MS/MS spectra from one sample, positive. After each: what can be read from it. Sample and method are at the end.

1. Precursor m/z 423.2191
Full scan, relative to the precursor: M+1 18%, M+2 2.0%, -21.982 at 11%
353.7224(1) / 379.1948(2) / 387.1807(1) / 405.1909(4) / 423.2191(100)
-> The ion is C17H36NaO10+. Another ion of the same compound would help confirm this. tR 33 s. CE 40.

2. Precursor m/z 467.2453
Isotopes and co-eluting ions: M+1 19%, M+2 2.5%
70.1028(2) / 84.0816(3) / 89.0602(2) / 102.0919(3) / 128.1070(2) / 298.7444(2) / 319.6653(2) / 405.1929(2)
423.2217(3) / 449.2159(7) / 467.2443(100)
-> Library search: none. No confident formula. By mass alone: 102.0919 C5H12NO+, 89.0602 C4H9O2+, 84.0816 C5H10N+. tR 34 s. CE 40.

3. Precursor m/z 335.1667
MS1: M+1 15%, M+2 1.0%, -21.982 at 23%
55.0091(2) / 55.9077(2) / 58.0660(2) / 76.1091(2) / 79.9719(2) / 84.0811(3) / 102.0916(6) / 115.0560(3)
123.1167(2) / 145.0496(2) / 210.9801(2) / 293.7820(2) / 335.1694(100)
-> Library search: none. No confident formula. By mass alone: 123.1167 C9H15+, 84.0811 C5H10N+, 58.0660 C3H8N+. tR 34 s. CE 40.

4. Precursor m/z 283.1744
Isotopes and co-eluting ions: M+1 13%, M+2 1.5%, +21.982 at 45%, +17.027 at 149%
67.0550(4) / 69.0705(3) / 81.0701(3) / 87.0450(3) / 89.0602(100) (C4H9O2+ (*CCOCCO)) / 93.0699(3) / 95.0858(4) (C7H11+ (C5H16O7 lost)) / 99.0441(3)
107.0711(3) / 109.1016(3) / 119.0859(10) (C9H11+ (C3H16O7 lost)) / 120.0885(5) / 121.0649(4) / 133.0856(41) (C6H13O3+ (*CCOCCOCCO)) / 170.9550(4) / 177.1117(10) (C8H17O4+ (*CCOCCOCCOCCO))
207.2127(3) / 265.1410(7) / 283.1755(6) (precursor)
-> Likely Hexaethylene glycol, OCCOCCOCCOCCOCCOCCO (C12H26O7, [M+H]+). tR 36 s. CE 40.
Structure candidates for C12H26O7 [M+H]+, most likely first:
- Hexaethylene glycol, OCCOCCOCCOCCOCCOCCO: 0.80
- not listed: 0.20

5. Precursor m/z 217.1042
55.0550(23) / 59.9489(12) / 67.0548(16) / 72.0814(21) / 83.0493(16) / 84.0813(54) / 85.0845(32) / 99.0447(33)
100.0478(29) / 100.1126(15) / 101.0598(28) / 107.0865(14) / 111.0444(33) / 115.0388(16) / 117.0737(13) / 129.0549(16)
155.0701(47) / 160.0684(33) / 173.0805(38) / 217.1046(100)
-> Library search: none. No confident formula. By mass alone: 107.0865 C8H11+, 67.0548 C5H7+, 55.0550 C4H7+. The spectrum may be mixed. tR 36 s. CE 40.

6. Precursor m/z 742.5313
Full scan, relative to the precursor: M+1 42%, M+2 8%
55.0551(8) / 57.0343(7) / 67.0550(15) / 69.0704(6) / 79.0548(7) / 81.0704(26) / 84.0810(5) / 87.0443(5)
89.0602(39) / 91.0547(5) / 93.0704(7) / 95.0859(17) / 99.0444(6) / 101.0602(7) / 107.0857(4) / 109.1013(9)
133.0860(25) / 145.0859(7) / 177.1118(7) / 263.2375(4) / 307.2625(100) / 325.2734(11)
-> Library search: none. Tentative formulas, best first: C37H76NO13+ 0.51. Top candidate: [M+NH4]+ of C37H72O13. Under C37H76NO13+: peaks explained: 325.2734 C20H37O3+, 307.2625 C20H35O2+, 263.2375 C18H31O+, 177.1118 C8H17O4+, 145.0859 C7H13O3+, 133.0860 C6H13O3+, 109.1013 C8H13+, 107.0857 C8H11+, 101.0602 C5H9O2+, 99.0444 C5H7O2+, 95.0859 C7H11+, 93.0704 C7H9+, 91.0547 C7H7+, 89.0602 C4H9O2+, 87.0443 C4H7O2+, 81.0704 C6H9+, 79.0548 C6H7+, 69.0704 C5H9+, 67.0550 C5H7+, 57.0343 C3H5O+, 55.0551 C4H7+. tR 49 s. CE 40.

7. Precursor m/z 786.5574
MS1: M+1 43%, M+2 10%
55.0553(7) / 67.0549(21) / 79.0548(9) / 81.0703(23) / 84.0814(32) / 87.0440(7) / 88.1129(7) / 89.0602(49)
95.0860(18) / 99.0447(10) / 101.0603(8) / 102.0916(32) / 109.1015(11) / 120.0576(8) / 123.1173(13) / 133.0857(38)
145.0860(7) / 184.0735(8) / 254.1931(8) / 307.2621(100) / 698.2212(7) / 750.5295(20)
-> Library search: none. No confident formula. By mass alone: 123.1173 C9H15+, 109.1015 C8H13+, 101.0603 C5H9O2+, 99.0447 C5H7O2+, 95.0860 C7H11+, 89.0602 C4H9O2+, 88.1129 C5H14N+, 87.0440 C4H7O2+, 84.0814 C5H10N+, 81.0703 C6H9+, 79.0548 C6H7+, 67.0549 C5H7+, 55.0553 C4H7+. tR 50 s. CE 40.

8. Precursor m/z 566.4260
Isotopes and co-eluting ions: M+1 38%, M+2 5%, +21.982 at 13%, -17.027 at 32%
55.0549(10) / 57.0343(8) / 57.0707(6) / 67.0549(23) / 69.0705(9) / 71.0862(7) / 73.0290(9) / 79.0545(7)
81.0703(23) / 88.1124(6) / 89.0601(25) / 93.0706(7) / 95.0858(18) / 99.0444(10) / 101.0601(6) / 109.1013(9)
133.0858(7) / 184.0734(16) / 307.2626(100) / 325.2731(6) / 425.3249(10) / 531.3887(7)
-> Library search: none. Tentative formulas, best first: C29H60NO9+ 0.49. By mass alone: 109.1013 C8H13+, 99.0444 C5H7O2+, 95.0858 C7H11+, 93.0706 C7H9+, 89.0601 C4H9O2+, 88.1124 C5H14N+, 81.0703 C6H9+, 79.0545 C6H7+, 73.0290 C3H5O2+, 71.0862 C5H11+, 69.0705 C5H9+, 67.0549 C5H7+, 57.0707 C4H9+, 57.0343 C3H5O+, 55.0549 C4H7+. tR 51 s. CE 40.

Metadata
Source: Mus musculus
Mass spectrometer: Thermo Q Exactive Plus Orbitrap
Sample: treatment: sham surgery (control); genotype: Fgf21 floxed control (wild type); time: 3 days post-surgery; material: heart; method: positive ion mode, reversed phase C18; timepoint: 3 Days
Project: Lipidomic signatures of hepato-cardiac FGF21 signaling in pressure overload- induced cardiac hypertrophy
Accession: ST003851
